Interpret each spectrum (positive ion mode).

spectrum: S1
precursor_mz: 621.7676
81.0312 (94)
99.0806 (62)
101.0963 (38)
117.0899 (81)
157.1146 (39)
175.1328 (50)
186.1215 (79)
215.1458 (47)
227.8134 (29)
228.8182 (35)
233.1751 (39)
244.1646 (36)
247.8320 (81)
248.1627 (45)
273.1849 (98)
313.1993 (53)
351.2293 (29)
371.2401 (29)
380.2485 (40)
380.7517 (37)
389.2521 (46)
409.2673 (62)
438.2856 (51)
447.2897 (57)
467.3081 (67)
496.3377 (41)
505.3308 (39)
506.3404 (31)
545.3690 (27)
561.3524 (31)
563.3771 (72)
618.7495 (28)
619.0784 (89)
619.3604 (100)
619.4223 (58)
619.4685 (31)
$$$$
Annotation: Low-mass fragments fit 101.0963 C6H13O+, 99.0806 C6H11O+. RT = 9.5 min

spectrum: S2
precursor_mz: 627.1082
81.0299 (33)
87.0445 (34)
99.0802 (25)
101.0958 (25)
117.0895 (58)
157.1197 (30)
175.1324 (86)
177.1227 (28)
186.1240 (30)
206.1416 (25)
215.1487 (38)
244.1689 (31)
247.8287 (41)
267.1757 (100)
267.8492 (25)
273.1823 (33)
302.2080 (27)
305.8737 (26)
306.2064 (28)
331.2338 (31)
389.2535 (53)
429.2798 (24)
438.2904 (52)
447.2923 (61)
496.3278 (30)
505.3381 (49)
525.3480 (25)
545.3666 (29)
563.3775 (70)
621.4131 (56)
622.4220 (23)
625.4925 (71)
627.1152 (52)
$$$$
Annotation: Low-mass fragments fit 101.0958 C6H13O+, 99.0802 C6H11O+. RT = 9.5 min

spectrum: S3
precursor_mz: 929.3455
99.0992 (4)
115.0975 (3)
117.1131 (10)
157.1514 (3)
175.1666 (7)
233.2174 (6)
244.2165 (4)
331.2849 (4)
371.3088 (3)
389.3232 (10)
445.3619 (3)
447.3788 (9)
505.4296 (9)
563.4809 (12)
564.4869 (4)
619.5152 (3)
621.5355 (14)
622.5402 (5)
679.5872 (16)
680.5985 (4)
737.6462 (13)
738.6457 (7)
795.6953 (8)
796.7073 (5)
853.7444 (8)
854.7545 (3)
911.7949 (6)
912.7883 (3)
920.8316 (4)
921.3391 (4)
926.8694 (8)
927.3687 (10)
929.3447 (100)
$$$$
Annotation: Low-mass fragments fit 117.1131 C4H13N4+, 115.0975 C4H11N4+. RT = 9.5 min

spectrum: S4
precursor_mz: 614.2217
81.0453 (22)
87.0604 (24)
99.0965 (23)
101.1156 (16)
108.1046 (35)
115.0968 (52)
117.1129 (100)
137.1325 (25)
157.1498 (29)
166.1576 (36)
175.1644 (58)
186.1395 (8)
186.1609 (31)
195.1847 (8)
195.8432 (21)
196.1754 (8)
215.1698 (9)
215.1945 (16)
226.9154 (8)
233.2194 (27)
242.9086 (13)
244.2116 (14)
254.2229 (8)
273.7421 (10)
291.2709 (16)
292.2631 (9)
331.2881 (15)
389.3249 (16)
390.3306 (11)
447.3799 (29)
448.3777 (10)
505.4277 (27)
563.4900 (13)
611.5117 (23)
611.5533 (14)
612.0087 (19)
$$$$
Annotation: Low-mass fragments fit 137.1325 C10H17+, 117.1129 C4H13N4+. RT = 9.5 min

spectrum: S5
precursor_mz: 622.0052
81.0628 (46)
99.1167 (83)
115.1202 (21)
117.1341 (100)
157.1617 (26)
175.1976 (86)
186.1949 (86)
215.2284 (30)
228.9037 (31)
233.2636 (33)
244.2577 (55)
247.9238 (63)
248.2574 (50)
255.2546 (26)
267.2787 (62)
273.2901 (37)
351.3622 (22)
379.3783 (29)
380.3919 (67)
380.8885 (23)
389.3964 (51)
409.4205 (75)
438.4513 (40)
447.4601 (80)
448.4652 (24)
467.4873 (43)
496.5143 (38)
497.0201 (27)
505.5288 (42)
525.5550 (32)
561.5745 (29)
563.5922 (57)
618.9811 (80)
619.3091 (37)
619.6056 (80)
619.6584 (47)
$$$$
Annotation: Low-mass fragments fit 99.1167 C7H15+. RT = 9.5 min

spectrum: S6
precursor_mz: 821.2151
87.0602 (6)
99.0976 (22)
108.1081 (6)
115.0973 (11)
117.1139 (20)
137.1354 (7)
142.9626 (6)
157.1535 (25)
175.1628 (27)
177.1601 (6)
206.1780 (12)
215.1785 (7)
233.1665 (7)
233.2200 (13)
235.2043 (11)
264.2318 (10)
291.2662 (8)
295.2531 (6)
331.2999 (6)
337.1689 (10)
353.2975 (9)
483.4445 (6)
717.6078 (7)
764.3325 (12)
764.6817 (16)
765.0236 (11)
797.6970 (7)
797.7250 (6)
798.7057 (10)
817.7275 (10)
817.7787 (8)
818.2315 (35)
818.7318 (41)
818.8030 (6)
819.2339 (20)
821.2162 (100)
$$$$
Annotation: Low-mass fragments fit 117.1139 C4H13N4+, 115.0973 C4H11N4+. RT = 9.6 min

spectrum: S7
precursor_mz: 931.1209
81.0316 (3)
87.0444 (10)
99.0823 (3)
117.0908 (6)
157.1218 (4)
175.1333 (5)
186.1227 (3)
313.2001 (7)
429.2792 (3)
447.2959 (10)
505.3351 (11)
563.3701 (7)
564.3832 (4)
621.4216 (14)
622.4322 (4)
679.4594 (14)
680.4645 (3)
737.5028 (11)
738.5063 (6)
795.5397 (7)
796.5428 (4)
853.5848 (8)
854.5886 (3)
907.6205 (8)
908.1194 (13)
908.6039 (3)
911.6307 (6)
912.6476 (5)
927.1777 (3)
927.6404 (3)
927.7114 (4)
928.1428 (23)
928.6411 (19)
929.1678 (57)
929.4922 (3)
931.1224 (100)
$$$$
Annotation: Low-mass fragments fit 157.1218 C9H17O2+, 117.0908 C6H13O2+, 87.0444 C4H7O2+. RT = 9.6 min

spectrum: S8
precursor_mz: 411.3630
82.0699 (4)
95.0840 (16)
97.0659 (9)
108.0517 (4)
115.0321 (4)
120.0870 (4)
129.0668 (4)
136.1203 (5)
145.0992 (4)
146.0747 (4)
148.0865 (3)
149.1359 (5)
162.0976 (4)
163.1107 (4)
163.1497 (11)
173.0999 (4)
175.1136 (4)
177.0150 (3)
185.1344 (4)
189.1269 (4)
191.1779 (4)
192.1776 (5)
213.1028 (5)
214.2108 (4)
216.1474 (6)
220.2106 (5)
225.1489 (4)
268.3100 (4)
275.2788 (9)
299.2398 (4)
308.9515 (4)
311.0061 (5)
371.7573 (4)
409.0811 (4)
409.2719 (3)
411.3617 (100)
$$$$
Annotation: Ion formula C29H47O+; adduct and structure open. A better scan would help confirm this. RT = 9.6 min

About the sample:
Organism: Homo sapiens
Acquired on: maXis
Study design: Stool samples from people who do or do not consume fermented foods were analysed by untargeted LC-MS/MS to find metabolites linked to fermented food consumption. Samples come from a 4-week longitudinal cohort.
Material: feces
Dataset: Danone fermentation study
